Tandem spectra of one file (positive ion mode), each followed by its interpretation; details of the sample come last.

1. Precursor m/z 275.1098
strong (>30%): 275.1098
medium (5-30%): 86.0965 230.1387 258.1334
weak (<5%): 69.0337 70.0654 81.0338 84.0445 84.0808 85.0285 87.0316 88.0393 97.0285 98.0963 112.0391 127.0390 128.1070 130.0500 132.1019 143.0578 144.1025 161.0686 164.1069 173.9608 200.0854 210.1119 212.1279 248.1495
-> Small ions: 132.1019 C6H14NO2+, 130.0500 C5H8NO3+, 128.1070 C7H14NO+, 112.0391 C5H6NO2+, 98.0963 C6H12N+, 97.0285 C5H5O2+, 88.0393 C3H6NO2+, 86.0965 C5H12N+, 85.0285 C4H5O2+, 84.0445 C4H6NO+, 81.0338 C5H5O+, 70.0654 C4H8N+, 69.0337 C4H5O+. Commonly read as 86.0965 (leucine or isoleucine immonium), though other structures fit. Retention 0.4 min.

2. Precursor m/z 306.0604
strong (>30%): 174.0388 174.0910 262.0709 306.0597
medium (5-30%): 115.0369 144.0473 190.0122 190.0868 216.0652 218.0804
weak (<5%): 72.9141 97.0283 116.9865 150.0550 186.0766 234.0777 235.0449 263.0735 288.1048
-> Neutral losses: CO2 to 262.0709. Small ions: 97.0283 C5H5O2+. Retention 0.4 min.

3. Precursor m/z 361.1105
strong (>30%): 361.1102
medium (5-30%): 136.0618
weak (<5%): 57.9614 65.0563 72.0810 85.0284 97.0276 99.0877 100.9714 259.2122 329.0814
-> Ion formula C13H22NaO10+; adduct and structure open. A better scan would help confirm this. Retention 0.5 min.

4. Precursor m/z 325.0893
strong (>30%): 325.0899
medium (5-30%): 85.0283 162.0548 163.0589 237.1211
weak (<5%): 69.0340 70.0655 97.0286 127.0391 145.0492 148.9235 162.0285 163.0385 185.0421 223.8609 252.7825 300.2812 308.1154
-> Small ions: 127.0391 C6H7O3+, 97.0286 C5H5O2+, 85.0283 C4H5O2+, 69.0340 C4H5O+. Retention 0.5 min.

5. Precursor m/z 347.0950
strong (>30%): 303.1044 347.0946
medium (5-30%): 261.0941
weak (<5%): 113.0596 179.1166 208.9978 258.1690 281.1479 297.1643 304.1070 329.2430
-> Ion C12H20NaO10+, likely [M+Na]+ of C12H20O10; structure open. Confidence 0.72. Retention 0.5 min.
Peak assignments: m/z 261.0941 C9H18NaO7+ loss of C3H2O3; m/z 303.1044 C11H20NaO8+ loss of CO2; m/z 347.0946 C12H20NaO10+ (precursor)
Possible structures for C12H20O10 [M+Na]+ (probability): CC(O)COC1OC(COC(=O)CC(=O)O)C(O)C(O)C1O (in silico) (0.13); something else (0.87)

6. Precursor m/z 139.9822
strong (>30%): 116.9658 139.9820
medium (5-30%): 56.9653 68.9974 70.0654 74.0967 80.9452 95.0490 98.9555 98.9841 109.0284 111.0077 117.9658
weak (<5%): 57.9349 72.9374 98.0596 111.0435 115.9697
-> Likely inorganic or metal-containing ion. A better scan would help confirm this. Confidence 0.78. Retention 0.5 min.

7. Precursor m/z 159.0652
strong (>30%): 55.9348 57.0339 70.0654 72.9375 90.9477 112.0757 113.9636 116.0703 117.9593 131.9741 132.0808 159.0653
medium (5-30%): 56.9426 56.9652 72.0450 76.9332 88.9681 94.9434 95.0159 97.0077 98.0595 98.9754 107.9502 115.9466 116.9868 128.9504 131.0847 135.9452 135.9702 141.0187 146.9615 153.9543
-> Small ions: 57.0339 C3H5O+. Retention 0.6 min.

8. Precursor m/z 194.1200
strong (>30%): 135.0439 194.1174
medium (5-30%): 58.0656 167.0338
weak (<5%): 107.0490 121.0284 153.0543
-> Ion C11H16NO2+, likely [M+H]+ of C11H15NO2; structure open. Confidence 0.88. Retention 0.6 min.
Peak assignments: m/z 58.0656 C3H8N+; m/z 107.0490 C7H7O+ loss of C4H9NO; m/z 121.0284 C7H5O2+ loss of C4H11N; m/z 135.0439 C8H7O2+ loss of C3H9N; m/z 194.1174 C11H16NO2+ (precursor)
Possible structures for C11H15NO2 [M+H]+ (probability): Butyl 4-aminobenzoate, CCCCOC(=O)c1ccc(N)cc1 (0.29); pentyl pyridine-4-carboxylate, CCCCCOC(=O)c1ccncc1 (0.07); something else (0.64)

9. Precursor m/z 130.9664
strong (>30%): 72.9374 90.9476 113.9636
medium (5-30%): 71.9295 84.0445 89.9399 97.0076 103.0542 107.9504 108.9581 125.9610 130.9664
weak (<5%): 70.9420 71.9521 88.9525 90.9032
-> Likely inorganic or metal-containing ion. Confidence 0.80. Retention 0.6 min.

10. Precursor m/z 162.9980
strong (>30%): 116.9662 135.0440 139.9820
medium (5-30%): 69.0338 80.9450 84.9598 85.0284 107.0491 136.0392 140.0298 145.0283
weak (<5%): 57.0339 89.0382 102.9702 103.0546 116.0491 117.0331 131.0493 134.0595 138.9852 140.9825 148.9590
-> Likely inorganic or metal-containing ion. Confidence 0.80. Retention 0.6 min.

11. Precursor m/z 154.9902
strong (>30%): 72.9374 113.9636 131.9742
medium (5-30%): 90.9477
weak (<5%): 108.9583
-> Likely inorganic or metal-containing ion. Confidence 0.80. Retention 0.7 min.

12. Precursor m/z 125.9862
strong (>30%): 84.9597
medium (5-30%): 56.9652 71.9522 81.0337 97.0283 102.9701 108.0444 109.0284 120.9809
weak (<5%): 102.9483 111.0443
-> Reads as calcium adduct ion (CaC3H4NO2+). Confidence 0.65. Retention 0.7 min.

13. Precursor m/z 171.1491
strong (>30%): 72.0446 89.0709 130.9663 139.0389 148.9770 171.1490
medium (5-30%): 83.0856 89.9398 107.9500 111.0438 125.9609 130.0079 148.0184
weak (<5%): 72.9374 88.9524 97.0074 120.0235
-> Tentative composition C9H19N2O+. Some main peaks are unassigned, so the spectrum may be mixed. Retention 0.7 min.

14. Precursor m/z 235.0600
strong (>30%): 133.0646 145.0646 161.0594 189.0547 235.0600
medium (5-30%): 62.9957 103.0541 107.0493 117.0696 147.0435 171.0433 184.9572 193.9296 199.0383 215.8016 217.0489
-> Ion C12H11O5+, likely [M+H]+ of C12H10O5; structure open. Confidence 0.84. Retention 0.7 min.
Peak assignments: m/z 103.0541 C8H7+; m/z 107.0493 C7H7O+; m/z 117.0696 C9H9+; m/z 133.0646 C9H9O+; m/z 145.0646 C10H9O+ loss of C2H2O4; m/z 147.0435 C9H7O2+ loss of C3H4O3; m/z 161.0594 C10H9O2+ loss of C2H2O3; m/z 171.0433 C11H7O2+ loss of CH2O2 + H2O; m/z 189.0547 C11H9O3+ loss of CH2O2; m/z 199.0383 C12H7O3+ loss of 2 H2O; m/z 217.0489 C12H9O4+ loss of H2O; m/z 235.0600 C12H11O5+ (precursor)

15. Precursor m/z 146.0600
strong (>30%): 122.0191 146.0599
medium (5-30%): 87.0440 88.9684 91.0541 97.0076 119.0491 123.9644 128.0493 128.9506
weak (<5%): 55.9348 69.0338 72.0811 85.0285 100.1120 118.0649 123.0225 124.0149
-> Ion formula C9H8NO+; adduct and structure open. Retention 0.7 min.

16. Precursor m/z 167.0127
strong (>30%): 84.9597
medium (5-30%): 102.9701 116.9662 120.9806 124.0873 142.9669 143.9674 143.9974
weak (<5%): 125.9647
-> Reads as calcium adduct ion (CaC5H7N2O2+). Confidence 0.86. Retention 0.7 min.

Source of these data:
Source given for the study: C57BL/6N
MS platform: Q Exactive
Time: necropsy
Method: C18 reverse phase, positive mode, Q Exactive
Latitude and longitude as deposited: 42.06 N, 87.67 W
Extract: methanol-water (1:1)
Material: rodent bedding
Study: ONR Primary - Stool
Repository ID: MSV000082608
